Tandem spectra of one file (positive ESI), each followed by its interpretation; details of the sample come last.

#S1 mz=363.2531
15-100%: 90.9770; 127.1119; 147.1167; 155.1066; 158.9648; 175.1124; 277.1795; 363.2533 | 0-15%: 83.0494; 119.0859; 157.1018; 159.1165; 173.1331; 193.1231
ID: Fragments with one fitting formula: 173.1331 C13H17+, 159.1165 C12H15+, 155.1066 C9H15O2+, 147.1167 C11H15+, 127.1119 C8H15O+, 119.0859 C9H11+, 83.0494 C5H7O+. RT = 10.3 min

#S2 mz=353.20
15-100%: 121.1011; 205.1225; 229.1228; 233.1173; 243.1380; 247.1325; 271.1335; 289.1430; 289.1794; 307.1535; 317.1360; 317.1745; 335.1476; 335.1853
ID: Fragments with one fitting formula: 121.1011 C9H13+. RT = 6.6 min

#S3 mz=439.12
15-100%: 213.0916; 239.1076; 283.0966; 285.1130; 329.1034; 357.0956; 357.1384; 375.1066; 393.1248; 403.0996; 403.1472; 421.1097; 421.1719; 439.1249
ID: Not annotated. RT = 2.7 min

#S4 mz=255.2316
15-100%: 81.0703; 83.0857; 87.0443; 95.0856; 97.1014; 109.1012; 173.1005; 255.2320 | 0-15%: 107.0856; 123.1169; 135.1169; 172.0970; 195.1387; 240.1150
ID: Fragments with one fitting formula: 123.1169 C9H15+, 109.1012 C8H13+, 97.1014 C7H13+, 95.0856 C7H11+, 87.0443 C4H7O2+, 83.0857 C6H11+, 81.0703 C6H9+. RT = 10.5 min

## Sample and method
Source given for the study: environmental samples
Mass spectrometer: Q Exactive
Preparation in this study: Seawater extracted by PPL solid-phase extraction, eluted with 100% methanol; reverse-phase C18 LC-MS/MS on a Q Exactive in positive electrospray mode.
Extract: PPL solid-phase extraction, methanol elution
Latitude and longitude as deposited: 34.85 N, 121.42 W
Material: seawater dissolved organic matter
Method: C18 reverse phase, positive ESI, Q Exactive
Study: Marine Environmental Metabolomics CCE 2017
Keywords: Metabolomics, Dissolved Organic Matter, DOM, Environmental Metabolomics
